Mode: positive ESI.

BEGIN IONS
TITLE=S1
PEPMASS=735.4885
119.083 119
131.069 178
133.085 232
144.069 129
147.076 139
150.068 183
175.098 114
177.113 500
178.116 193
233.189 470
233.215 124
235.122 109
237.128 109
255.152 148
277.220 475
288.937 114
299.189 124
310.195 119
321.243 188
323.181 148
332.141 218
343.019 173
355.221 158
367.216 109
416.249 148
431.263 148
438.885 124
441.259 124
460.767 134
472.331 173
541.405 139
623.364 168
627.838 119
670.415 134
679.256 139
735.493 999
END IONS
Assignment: Ion formula probably C38H71O13+. This scan alone may not settle the call. Retention 472 s.

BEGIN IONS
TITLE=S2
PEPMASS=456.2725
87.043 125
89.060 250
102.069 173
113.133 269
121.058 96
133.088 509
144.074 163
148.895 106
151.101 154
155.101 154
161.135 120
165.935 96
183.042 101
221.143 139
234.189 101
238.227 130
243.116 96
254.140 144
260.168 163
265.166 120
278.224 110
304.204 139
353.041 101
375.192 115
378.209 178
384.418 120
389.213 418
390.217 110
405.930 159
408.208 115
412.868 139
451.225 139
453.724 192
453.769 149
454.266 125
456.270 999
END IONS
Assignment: Low-mass fragments fit 113.133 C8H17+, 89.060 C4H9O2+, 87.043 C4H7O2+. Often a marker: 89.060 (polyethylene glycol unit); isomers are possible. No formula scored well. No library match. Retention 483 s.

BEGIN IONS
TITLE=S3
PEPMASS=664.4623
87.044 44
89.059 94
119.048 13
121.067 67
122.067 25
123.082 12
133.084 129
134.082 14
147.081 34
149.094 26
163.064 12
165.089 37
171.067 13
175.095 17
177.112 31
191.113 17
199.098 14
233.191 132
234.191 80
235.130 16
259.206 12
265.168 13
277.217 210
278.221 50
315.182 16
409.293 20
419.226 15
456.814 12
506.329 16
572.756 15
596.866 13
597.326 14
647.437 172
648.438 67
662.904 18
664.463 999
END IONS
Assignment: Tentatively Oxtoxynol-10, CC(C)(C)CC(C)(C)c1ccc(OCCOCCOCCOCCOCCOCCOCCOCCOCCOCCO)cc1 (C34H62O11, [M+NH4]+). Likely class: Benzene and substituted derivatives. Retention 484 s.
Ranked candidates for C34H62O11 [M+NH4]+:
  Oxtoxynol-10, CC(C)(C)CC(C)(C)c1ccc(OCCOCCOCCOCCOCCOCCOCCOCCOCCOCCO)cc1 0.57
  CCCCCCCCc1ccc(OCCOCCOCCOCCOCCOCCOCCOCCOCCOCCO)cc1 0.10
  CCCCCC(C)(C)c1ccc(OCCOCCOCCOCCOCCOCCOCCOCCOCCOCCO)cc1 0.04
  none of these 0.29
Peak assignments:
  664.463 precursor
  647.437 C34H63O11+ loss of NH3
  506.329 C25H48NO9+
  419.226 C20H35O9+
  277.217 C18H29O2+
  259.206 C18H27O+
  235.130 C14H19O3+
  233.191 C16H25O+
  177.112 C8H17O4+
  175.095 C8H15O4+
  165.089 C10H13O2+
  149.094 C10H13O+
  147.081 C10H11O+
  133.084 C6H13O3+
  119.048 C8H7O+
  89.059 C4H9O2+
  87.044 C4H7O2+

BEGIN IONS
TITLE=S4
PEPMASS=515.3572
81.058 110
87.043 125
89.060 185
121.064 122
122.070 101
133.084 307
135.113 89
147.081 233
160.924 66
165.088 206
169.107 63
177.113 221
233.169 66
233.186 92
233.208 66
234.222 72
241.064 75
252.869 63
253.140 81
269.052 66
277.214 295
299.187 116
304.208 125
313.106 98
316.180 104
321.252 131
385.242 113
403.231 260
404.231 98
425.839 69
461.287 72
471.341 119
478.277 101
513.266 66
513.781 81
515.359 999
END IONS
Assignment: Ion formula probably C28H51O8+. This scan alone may not settle the call. Retention 484 s.

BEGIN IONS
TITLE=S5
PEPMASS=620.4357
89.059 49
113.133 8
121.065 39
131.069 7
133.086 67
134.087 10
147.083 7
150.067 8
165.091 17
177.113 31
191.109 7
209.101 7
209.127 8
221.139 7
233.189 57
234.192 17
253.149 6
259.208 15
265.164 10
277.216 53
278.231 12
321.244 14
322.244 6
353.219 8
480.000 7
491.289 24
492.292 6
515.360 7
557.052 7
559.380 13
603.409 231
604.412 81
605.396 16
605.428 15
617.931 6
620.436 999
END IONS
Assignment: Tentatively Igepal CA, CC(C)(C)CC(C)(C)c1ccc(OCCOCCOCCOCCOCCOCCOCCOCCOCCO)cc1 (C32H58O10, [M+NH4]+). Likely class: Benzene and substituted derivatives. Retention 485 s.
Ranked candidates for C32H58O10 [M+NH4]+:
  Igepal CA, CC(C)(C)CC(C)(C)c1ccc(OCCOCCOCCOCCOCCOCCOCCOCCOCCO)cc1 0.57
  CCCCCCCCc1ccc(OCCOCCOCCOCCOCCOCCOCCOCCOCCO)cc1 0.13
  none of these 0.30
Peak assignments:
  620.436 precursor
  603.409 C32H59O10+ loss of NH3
  559.380 C30H55O9+ loss of C2H7NO
  278.231 C14H32NO4+
  277.216 C18H29O2+
  265.164 C12H25O6+
  233.189 C16H25O+
  165.091 C10H13O2+
  133.086 C6H13O3+
  121.065 C8H9O+
  89.059 C4H9O2+

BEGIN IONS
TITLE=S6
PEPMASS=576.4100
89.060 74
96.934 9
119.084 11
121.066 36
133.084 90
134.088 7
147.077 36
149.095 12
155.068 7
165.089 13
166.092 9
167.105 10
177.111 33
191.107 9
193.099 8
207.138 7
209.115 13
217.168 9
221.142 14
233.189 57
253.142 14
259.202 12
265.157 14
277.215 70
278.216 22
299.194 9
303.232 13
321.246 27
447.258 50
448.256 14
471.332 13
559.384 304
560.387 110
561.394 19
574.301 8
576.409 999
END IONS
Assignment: Likely Anapoe-X-114, CC(C)(C)CC(C)(C)c1ccc(OCCOCCOCCOCCOCCOCCOCCOCCO)cc1 (C30H54O9, [M+NH4]+). Likely class: Benzene and substituted derivatives. Retention 488 s.
Ranked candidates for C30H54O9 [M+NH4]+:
  Anapoe-X-114, CC(C)(C)CC(C)(C)c1ccc(OCCOCCOCCOCCOCCOCCOCCOCCO)cc1 0.73
  CCCCCCCCc1ccc(OCCOCCOCCOCCOCCOCCOCCOCCO)cc1 0.04
  none of these 0.23
Peak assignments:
  576.409 precursor
  559.384 C30H55O9+ loss of NH3
  471.332 C26H47O7+
  448.256 C21H38NO9+
  447.258 C22H39O9+
  303.232 C20H31O2+
  277.215 C18H29O2+
  265.157 C19H21O+
  253.142 C14H21O4+
  233.189 C16H25O+
  209.115 C12H17O3+
  177.111 C8H17O4+
  149.095 C10H13O+
  133.084 C6H13O3+
  121.066 C8H9O+
  89.060 C4H9O2+

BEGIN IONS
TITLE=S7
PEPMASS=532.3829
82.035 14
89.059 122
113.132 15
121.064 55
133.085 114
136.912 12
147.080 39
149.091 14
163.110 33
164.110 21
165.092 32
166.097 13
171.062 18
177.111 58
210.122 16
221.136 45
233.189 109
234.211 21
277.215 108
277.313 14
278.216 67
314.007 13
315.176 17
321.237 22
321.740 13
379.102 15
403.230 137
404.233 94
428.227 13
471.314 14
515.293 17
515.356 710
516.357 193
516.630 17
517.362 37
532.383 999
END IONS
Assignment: Likely CC(C)(C)CC(C)(C)c1ccc(OCCOCCOCCOCCOCCOCCOCCO)cc1 (C28H50O8, [M+NH4]+). Likely class: Benzene and substituted derivatives. Retention 489 s.
Ranked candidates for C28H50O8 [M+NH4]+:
  CC(C)(C)CC(C)(C)c1ccc(OCCOCCOCCOCCOCCOCCOCCO)cc1 0.75
  CCCCCC(C)(C)c1ccc(OCCOCCOCCOCCOCCOCCOCCO)cc1 0.04
  none of these 0.21
Peak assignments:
  532.383 precursor
  515.356 C28H51O8+ loss of NH3
  403.230 C20H35O8+
  277.215 C18H29O2+
  233.189 C16H25O+
  163.110 C11H15O+
  147.080 C10H11O+
  121.064 C8H9O+

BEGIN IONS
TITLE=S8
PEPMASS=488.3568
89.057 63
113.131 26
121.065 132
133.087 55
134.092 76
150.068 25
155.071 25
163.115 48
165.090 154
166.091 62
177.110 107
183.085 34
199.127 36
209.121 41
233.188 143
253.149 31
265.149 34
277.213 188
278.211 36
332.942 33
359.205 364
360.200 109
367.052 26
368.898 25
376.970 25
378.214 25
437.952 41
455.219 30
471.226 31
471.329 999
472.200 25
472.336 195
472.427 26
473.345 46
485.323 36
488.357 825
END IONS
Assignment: Likely CC(C)(C)CC(C)(C)c1ccc(OCCOCCOCCOCCOCCOCCO)cc1 (C26H46O7, [M+NH4]+). Likely class: Benzene and substituted derivatives. Retention 490 s.
Ranked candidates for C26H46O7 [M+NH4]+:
  CC(C)(C)CC(C)(C)c1ccc(OCCOCCOCCOCCOCCOCCO)cc1 0.74
  none of these 0.26
Peak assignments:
  488.357 precursor
  471.329 C26H47O7+ loss of NH3
  360.200 C17H30NO7+
  359.205 C18H31O7+
  233.188 C16H25O+
  165.090 C10H13O2+
  121.065 C8H9O+

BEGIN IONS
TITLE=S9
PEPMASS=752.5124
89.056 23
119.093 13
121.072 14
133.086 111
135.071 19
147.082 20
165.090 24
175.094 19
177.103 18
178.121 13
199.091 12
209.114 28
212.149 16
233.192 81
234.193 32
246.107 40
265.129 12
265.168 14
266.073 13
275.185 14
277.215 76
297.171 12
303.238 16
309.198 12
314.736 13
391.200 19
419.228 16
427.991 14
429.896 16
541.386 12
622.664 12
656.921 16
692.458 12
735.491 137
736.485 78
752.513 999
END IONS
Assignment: Ion formula probably C38H74NO13+. This scan alone may not settle the call. Retention 490 s.
Peak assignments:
  752.513 precursor
  736.485 C37H70NO13+ loss of CH4
  735.491 C38H71O13+ loss of NH3
  692.458 C35H66NO12+ loss of C3H8O
  419.228 C20H35O9+
  277.215 C18H29O2+
  275.185 C14H27O5+
  265.129 C11H21O7+
  178.121 C11H16NO+
  165.090 C10H13O2+
  133.086 C6H13O3+

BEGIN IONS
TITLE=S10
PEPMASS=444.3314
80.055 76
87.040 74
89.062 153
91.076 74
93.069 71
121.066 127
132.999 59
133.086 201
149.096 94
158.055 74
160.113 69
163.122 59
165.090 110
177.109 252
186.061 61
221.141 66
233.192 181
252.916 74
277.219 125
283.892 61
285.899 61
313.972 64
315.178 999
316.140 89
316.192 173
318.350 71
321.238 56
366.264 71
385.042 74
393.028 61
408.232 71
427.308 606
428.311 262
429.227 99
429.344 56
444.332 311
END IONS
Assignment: Ion formula probably C24H46NO6+. Retention 493 s.
Ranked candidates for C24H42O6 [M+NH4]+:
  CCCCCC(C)(C)c1ccc(OCCOCCOCCOCCOCCO)cc1 0.09
  CCCCCCCCc1ccc(OCCOCCOCCOCCOCCO)cc1 0.04
  none of these 0.87
Peak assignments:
  444.332 precursor
  427.308 C24H43O6+ loss of NH3
  366.264 C21H36NO4+ loss of C3H10O2
  315.178 C16H27O6+
  165.090 C10H13O2+
  160.113 C11H14N+
  149.096 C10H13O+
  121.066 C8H9O+
  93.069 C7H9+
  91.076 C4H11O2+

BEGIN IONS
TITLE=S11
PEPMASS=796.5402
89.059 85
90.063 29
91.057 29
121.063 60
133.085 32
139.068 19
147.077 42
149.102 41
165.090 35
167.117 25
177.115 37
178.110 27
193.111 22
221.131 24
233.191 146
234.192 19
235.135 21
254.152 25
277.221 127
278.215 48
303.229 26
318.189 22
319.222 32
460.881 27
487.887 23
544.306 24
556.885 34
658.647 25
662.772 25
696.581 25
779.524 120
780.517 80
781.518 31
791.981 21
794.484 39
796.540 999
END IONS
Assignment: Ion formula probably C40H78NO14+. This scan alone may not settle the call. Retention 494 s.
Ranked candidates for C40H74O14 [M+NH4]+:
  Triton X-100.13, CC(C)(C)CC(C)(C)c1ccc(OCCOCCOCCOCCOCCOCCOCCOCCOCCOCCOCCOCCOCCO)cc1 0.13
  CCCCCCCCc1ccc(OCCOCCOCCOCCOCCOCCOCCOCCOCCOCCOCCOCCOCCO)cc1 0.07
  none of these 0.80
Peak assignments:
  796.540 precursor
  318.189 C15H28NO6+
  303.229 C20H31O2+
  254.152 C17H20NO+
  233.191 C16H25O+
  221.131 C17H17+
  165.090 C10H13O2+
  133.085 C6H13O3+
  121.063 C8H9O+
  89.059 C4H9O2+

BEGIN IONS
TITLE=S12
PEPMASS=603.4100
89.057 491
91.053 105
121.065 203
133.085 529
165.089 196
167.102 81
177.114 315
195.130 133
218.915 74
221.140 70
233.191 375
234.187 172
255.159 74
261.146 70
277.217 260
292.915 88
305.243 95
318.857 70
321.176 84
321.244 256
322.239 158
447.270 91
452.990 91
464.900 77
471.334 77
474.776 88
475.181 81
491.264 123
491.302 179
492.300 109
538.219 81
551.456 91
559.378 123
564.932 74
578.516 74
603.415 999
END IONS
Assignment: Ion formula probably C32H59O10+. Retention 494 s.

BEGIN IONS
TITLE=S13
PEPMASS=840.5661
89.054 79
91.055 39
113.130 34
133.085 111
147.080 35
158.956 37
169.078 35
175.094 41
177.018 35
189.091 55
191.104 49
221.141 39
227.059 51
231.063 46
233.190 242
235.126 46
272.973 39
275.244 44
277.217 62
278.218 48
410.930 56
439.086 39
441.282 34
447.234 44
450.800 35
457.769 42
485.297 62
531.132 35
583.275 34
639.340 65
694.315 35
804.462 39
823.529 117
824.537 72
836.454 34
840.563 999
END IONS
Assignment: Ion formula probably C42H82NO15+. This scan alone may not settle the call. Retention 496 s.
Peak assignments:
  840.563 precursor
  824.537 C41H78NO15+ loss of CH4
  485.297 C22H45O11+
  441.282 C24H41O7+
  277.217 C18H29O2+
  272.973 C5H5O13+
  233.190 C16H25O+
  231.063 C13H11O4+
  189.091 C12H13O2+
  177.018 C9H5O4+
  175.094 C8H15O4+
  147.080 C10H11O+
  133.085 C6H13O3+
  91.055 C7H7+

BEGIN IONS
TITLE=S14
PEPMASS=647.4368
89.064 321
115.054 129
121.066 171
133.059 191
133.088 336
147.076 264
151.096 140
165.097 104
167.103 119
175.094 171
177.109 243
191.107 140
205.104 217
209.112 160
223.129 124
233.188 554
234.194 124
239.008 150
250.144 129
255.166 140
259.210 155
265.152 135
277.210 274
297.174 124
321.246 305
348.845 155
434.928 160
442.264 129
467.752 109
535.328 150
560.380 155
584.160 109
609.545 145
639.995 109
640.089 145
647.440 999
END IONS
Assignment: Ion formula probably C34H63O11+. This scan alone may not settle the call. Some main peaks are unassigned, so the spectrum may be mixed. Retention 496 s.

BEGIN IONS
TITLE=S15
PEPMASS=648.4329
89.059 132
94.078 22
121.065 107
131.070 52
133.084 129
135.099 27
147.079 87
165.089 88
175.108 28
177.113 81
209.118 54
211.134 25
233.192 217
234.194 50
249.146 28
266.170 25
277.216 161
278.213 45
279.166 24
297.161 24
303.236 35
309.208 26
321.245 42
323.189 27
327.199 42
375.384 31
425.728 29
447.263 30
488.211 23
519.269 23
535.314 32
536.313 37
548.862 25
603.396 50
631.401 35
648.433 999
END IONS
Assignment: Ion formula probably C34H63O11+. The selected precursor is its M+1 isotope peak. Retention 497 s.

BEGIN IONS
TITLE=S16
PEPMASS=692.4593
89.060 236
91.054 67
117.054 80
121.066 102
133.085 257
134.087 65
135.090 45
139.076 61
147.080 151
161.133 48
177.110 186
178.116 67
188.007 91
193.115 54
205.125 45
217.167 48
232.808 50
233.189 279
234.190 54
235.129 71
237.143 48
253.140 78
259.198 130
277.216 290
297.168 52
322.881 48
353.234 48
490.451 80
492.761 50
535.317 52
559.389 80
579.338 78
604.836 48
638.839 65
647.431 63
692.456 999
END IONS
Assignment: Ion formula probably C36H67O12+. The selected precursor is its M+1 isotope peak. Retention 497 s.

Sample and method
Organism: Citrus sinensis
Acquired on: maXis 4G
Extract: ethanol (100%)
Material: leaf
Title: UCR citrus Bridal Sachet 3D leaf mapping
